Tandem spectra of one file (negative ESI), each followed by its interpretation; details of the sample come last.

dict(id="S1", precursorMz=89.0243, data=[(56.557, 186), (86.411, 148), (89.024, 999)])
Best ion formula, uncertain: C3H5O3-. This scan alone may not settle the call. Elutes at 1.1 min. Collision energy 35.

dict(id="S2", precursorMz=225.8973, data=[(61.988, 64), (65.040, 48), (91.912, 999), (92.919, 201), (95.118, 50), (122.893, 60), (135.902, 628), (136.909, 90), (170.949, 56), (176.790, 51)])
Likely inorganic or metal-containing ion. Elutes at 1.1 min. Collision energy 35.

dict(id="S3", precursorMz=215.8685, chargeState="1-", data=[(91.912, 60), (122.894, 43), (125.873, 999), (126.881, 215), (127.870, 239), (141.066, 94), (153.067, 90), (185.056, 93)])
Likely inorganic or metal-containing ion. Elutes at 1.2 min. Collision energy 35.

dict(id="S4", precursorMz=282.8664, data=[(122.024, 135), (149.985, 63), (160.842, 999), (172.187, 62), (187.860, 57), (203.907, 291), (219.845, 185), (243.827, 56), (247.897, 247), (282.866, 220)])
Likely inorganic or metal-containing ion. Elutes at 1.4 min. Collision energy 35.

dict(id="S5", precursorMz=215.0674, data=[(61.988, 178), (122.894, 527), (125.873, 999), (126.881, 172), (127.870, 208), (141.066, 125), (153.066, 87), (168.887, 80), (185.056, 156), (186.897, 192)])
The ion is C8H11N2O5-. Much of the strong signal is not assigned to this ion. Elutes at 1.3 min. Collision energy 35.

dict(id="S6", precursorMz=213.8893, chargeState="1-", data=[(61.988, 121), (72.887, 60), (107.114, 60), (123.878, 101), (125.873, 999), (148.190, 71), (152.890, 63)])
Likely inorganic or metal-containing ion. Elutes at 1.3 min. Collision energy 35.

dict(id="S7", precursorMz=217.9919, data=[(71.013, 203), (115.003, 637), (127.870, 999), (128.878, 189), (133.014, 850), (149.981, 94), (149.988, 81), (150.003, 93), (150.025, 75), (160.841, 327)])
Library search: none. No confident formula. Elutes at 1.0 min. Collision energy 35.

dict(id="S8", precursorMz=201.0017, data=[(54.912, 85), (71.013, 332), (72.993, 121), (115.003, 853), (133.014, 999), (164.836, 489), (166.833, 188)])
Likely Malic acid, O=C(O)CC(O)C(=O)O (C4H6O5, [M-H+HCOONa]-). Another ion of the same compound would help confirm this. Elutes at 1.0 min. Collision energy 35.
Assigned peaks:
71.013 = C3H3O2-
72.993 = C2HO3-
115.003 = C4H3O4- loss of CH3NaO3
133.014 = C4H5O5- loss of CHNaO2

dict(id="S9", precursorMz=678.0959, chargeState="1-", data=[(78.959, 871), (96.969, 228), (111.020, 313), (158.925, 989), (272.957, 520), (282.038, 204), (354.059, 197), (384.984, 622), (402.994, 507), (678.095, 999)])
Ion C20H30N3O19P2-, likely [M-H]- of C20H31N3O19P2; structure open. Elutes at 1.3 min. Collision energy 35.
Candidates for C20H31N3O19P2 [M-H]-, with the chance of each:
UDP-N-acetylmuramic acid, CC(=O)NC1C(OP(=O)(O)OP(=O)(O)OCC2OC(n3ccc(=O)[nH]c3=O)C(O)C2O)OC(CO)C(O)C1OC(C)C(=O)O (0.53)
CC(=O)NC1C(OP(=O)(O)OP(=O)(O)OCC2OC(n3ccc(=O)[nH]c3=O)C(O)C2O)OC(CO)C(O)C1OC(=O)CCO (0.07)
none of these (0.40)
Assigned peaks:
78.959 = O3P-
96.969 = H2O4P-
111.020 = C4H3N2O2-
282.038 = C8H13NO8P-
354.059 = C11H17NO10P-
678.095 = precursor

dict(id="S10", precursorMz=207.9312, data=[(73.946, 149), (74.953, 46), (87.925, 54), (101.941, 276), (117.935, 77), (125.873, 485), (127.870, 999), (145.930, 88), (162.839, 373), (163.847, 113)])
Likely inorganic or metal-containing ion. The spectrum may be mixed. Elutes at 1.0 min. Collision energy 35.

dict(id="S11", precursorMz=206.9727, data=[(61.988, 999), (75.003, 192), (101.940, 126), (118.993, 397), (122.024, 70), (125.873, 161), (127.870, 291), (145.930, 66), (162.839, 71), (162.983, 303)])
Likely inorganic or metal-containing ion. This scan alone may not settle the call. The spectrum may be mixed. Elutes at 1.4 min. Collision energy 35.

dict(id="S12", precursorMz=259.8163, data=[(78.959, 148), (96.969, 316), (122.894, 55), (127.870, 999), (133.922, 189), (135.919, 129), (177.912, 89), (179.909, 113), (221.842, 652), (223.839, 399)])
Likely inorganic or metal-containing ion. The spectrum may be mixed. Elutes at 1.0 min. Collision energy 35.

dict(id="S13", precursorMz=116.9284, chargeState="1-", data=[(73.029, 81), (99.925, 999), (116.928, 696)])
Likely inorganic or metal-containing ion. Elutes at 1.0 min. Collision energy 35.

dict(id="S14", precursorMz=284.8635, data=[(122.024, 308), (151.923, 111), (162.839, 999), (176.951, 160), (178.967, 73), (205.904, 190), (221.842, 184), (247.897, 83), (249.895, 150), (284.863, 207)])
Likely inorganic or metal-containing ion. Elutes at 1.4 min. Collision energy 35.

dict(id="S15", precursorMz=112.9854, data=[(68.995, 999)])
Likely Trifluoroacetic acid, O=C(O)C(F)(F)F (C2HF3O2, [M-H]-). Elutes at 1.5 min. Collision energy 35.
Candidates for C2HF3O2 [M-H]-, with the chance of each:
Trifluoroacetic acid, O=C(O)C(F)(F)F (0.81)
none of these (0.19)
Assigned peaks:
68.995 = CF3- loss of CO2

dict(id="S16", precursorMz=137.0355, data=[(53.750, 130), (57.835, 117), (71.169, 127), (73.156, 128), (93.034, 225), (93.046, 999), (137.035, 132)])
Best ion formula, uncertain: C6H5N2O2-. Elutes at 1.3 min. Collision energy 35.
Assigned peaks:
93.046 = C5H5N2- loss of CO2
137.035 = precursor

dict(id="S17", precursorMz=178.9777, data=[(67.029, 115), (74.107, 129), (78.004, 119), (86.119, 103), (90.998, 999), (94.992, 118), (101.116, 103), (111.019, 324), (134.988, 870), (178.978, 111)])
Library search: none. No confident formula. Neutral losses: CO2 to 134.988. Elutes at 1.2 min. Collision energy 35.

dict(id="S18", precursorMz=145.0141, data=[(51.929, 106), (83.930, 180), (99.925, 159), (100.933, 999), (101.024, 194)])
The ion is C5H5O5-. Much of the strong signal is not assigned to this ion. Elutes at 1.1 min. Collision energy 35.

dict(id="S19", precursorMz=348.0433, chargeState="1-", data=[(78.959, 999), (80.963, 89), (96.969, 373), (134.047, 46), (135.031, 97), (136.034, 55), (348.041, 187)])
Likely Inosine-5'-monophosphate, O=c1nc[nH]c2c1ncn2C1OC(COP(=O)(O)O)C(O)C1O (C10H13N4O8P, [M-H]-). What was isolated is the M+1 isotope of that ion. Elutes at 1.1 min. Collision energy 35.

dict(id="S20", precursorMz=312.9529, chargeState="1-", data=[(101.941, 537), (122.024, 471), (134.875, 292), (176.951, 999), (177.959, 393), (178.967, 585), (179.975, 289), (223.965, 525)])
Likely inorganic or metal-containing ion. Elutes at 1.4 min. Collision energy 35.

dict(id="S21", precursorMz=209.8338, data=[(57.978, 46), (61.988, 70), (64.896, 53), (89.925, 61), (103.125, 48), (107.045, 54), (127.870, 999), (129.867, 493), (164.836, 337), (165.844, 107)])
Likely inorganic or metal-containing ion. Elutes at 1.0 min. Collision energy 35.

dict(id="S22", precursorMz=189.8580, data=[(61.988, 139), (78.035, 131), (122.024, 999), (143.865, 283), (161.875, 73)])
Likely inorganic or metal-containing ion. This scan alone may not settle the call. The spectrum may be mixed. Elutes at 1.4 min. Collision energy 35.

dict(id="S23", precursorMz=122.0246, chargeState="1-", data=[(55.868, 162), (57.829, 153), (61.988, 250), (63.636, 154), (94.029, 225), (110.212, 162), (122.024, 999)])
Best ion formula, uncertain: C6H4NO2-. Elutes at 1.5 min. Collision energy 35.

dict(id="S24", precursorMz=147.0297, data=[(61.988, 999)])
The ion is C5H7O5-. Much of the strong signal is not assigned to this ion. The spectrum may be mixed. Elutes at 1.4 min. Collision energy 35.

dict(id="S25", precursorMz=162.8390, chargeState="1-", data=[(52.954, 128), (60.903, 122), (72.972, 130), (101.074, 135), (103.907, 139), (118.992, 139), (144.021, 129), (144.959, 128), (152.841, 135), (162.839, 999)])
Likely inorganic or metal-containing ion. Elutes at 1.0 min. Collision energy 35.

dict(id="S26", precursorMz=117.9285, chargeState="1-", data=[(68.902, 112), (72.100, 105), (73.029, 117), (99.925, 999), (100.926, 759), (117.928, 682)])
Likely inorganic or metal-containing ion. Elutes at 1.2 min. Collision energy 35.

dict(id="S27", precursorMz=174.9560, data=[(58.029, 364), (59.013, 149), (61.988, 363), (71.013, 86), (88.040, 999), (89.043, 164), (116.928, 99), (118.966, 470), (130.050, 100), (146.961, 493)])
Likely inorganic or metal-containing ion. Elutes at 1.2 min. Collision energy 35.

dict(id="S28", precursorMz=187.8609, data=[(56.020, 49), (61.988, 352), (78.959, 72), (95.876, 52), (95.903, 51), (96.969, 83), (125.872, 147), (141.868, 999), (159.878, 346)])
Likely inorganic or metal-containing ion. Elutes at 1.3 min. Collision energy 35.

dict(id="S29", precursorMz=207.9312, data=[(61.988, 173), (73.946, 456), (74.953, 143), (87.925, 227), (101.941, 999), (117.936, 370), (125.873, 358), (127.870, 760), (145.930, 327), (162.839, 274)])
Likely inorganic or metal-containing ion. Elutes at 1.5 min. Collision energy 35.

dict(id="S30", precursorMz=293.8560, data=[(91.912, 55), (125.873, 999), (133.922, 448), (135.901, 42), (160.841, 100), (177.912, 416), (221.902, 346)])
Likely inorganic or metal-containing ion. Elutes at 1.0 min. Collision energy 35.

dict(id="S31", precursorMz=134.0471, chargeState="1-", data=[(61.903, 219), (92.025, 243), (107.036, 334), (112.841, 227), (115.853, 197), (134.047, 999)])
[M-H]- of C5H5N5; a weak lead is Adenine, Nc1nc[nH]c2ncnc1-2 or something close to it. Elutes at 1.2 min. Collision energy 35.

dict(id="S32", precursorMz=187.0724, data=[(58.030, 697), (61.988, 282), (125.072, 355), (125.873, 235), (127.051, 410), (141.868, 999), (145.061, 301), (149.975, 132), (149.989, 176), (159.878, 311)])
The ion is C7H11N2O4-. Elutes at 1.2 min. Collision energy 35.
Assigned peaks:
58.030 = C2H4NO-
125.072 = C6H9N2O- loss of CH2O3
127.051 = C5H7N2O2- loss of C2H4O2
145.061 = C5H9N2O3- loss of C2H2O

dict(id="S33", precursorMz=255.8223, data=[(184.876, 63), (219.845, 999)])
Likely inorganic or metal-containing ion. Elutes at 1.0 min. Collision energy 35.

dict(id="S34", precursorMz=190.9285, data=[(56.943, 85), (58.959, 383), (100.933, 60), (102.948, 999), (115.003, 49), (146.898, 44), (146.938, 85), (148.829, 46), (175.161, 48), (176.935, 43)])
Likely inorganic or metal-containing ion. Elutes at 1.1 min. Collision energy 35.

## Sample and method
Source: Vibrio cholerae
Instrument: Thermo Fusion Orbitrap
Strain: N16961 background
Method: rp neg
Material: bacterial cells
Sample: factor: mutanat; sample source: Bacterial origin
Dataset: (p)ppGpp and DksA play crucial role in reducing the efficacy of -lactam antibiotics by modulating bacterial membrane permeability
